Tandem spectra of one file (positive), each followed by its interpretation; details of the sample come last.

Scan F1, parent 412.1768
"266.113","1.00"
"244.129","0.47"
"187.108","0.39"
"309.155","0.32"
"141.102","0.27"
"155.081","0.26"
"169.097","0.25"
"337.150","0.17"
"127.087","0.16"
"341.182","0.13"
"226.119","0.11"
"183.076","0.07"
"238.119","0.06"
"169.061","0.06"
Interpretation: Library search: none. Formula: undetermined. By mass alone: 169.097 C8H13N2O2+, 169.061 C7H9N2O3+, 155.081 C7H11N2O2+, 141.102 C7H13N2O+, 127.087 C6H11N2O+. RT = 0.6 min

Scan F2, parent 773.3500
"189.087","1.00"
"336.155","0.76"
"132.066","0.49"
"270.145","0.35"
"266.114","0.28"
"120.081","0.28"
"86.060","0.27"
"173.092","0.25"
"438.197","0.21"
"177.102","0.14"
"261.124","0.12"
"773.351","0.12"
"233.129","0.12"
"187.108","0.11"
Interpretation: Ion formula probably C40H49N6O10+. RT = 0.9 min.
Annotated peaks: 86.060 = C4H8NO+; 120.081 = C8H10N+; 132.066 = C5H10NO3+; 173.092 = C7H13N2O3+; 177.102 = C10H13N2O+; 187.108 = C8H15N2O3+; 189.087 = C7H13N2O4+; 233.129 = C13H17N2O2+; 261.124 = C14H17N2O3+; 266.114 = C12H16N3O4+; 270.145 = C12H20N3O4+; 336.155 = C16H22N3O5+; 438.197 = C19H28N5O7+; 773.351 = precursor

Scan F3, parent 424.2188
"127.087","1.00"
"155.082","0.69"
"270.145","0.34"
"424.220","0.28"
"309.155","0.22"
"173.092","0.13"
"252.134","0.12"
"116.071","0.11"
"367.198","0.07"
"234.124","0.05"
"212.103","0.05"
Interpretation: [M+H]+ of C19H29N5O6; probably NCC(=O)N1CCCC1C(=O)N1CCCC1C(=O)NCC(=O)N1CCCC1C(=O)O or a near isomer. RT = 0.8 min.
Possible structures for C19H29N5O6 [M+H]+ (probability): NCC(=O)N1CCCC1C(=O)N1CCCC1C(=O)NCC(=O)N1CCCC1C(=O)O: 74%; other: 26%
Annotated peaks: 116.071 = C5H10NO2+; 127.087 = C6H11N2O+; 155.082 = C7H11N2O2+; 173.092 = C7H13N2O3+; 212.103 = C9H14N3O3+; 234.124 = C12H16N3O2+; 252.134 = C12H18N3O3+; 270.145 = C12H20N3O4+; 309.155 = C14H21N4O4+; 367.198 = C17H27N4O5+ loss of C2H3NO; 424.220 = precursor

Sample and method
Organism or sample type: Pseudomonas sp. 1606
MS platform: Q Exactive
Preparation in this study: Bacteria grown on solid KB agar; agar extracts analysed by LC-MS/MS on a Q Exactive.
Time: 48 h
Data set: Pseud Bac interaction
